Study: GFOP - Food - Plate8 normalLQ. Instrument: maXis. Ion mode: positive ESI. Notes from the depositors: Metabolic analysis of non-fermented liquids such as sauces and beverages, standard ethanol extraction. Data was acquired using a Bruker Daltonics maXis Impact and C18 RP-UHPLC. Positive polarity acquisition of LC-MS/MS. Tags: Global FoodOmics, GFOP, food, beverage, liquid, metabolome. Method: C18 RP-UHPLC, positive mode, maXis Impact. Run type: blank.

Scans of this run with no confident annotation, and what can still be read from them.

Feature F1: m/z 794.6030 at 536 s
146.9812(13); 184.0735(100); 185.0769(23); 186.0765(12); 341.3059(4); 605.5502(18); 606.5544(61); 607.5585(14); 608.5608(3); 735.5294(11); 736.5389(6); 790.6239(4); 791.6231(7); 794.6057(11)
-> Precursor loses C3H9N to 735.5294. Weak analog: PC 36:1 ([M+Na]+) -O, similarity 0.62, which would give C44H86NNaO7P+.

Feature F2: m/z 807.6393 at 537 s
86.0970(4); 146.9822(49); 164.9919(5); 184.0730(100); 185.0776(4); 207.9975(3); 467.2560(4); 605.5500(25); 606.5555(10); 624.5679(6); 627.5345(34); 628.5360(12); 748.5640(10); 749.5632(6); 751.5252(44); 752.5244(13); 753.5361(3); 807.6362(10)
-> Likely formula C47H87N2O6P ([M+H]+, ion C47H88N2O6P+).

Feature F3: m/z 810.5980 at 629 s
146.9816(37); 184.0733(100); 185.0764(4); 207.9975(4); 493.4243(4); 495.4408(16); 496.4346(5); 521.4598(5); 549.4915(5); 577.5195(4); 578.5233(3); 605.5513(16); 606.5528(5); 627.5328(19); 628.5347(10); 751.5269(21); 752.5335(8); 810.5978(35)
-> Precursor loses C3H9N to 751.5269. Composition C44H86NNaO8P+; not identified further. This scan alone may not settle the call. Estimated probability 0.93.

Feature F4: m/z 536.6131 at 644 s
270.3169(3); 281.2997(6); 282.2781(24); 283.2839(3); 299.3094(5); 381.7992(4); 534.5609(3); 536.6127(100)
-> Ion formula probably C37H78N+.

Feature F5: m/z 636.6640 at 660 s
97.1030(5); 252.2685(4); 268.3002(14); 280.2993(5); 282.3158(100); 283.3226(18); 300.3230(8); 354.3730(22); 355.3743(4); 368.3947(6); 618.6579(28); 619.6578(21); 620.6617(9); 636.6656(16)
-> Ion formula probably C42H86NO2+. Estimated probability 0.73.

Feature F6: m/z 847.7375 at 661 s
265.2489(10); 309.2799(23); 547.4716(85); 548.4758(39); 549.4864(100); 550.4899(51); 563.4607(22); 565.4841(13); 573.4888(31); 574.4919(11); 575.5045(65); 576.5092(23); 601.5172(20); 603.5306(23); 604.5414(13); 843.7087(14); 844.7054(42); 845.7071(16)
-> Peaks explained: 575.5045 C37H67O4+, 549.4864 C35H65O4+, 547.4716 C35H63O4+. Ion formula probably C53H99O7+.

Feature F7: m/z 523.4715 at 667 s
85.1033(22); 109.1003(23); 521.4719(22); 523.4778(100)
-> Ion formula probably C33H63O4+.

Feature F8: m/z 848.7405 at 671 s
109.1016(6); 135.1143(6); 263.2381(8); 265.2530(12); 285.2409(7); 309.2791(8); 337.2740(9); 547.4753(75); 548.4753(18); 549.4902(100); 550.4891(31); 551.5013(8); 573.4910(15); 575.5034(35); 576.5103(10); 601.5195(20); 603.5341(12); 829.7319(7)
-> Unassigned.

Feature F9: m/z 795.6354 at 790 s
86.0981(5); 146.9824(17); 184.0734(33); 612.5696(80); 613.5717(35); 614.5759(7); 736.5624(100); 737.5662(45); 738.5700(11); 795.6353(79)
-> Precursor loses C3H9N to 736.5624. Likely formula C44H89N2O6P ([M+Na]+, ion C44H89N2NaO6P+). Class: Sphingolipids. Estimated probability 0.76.
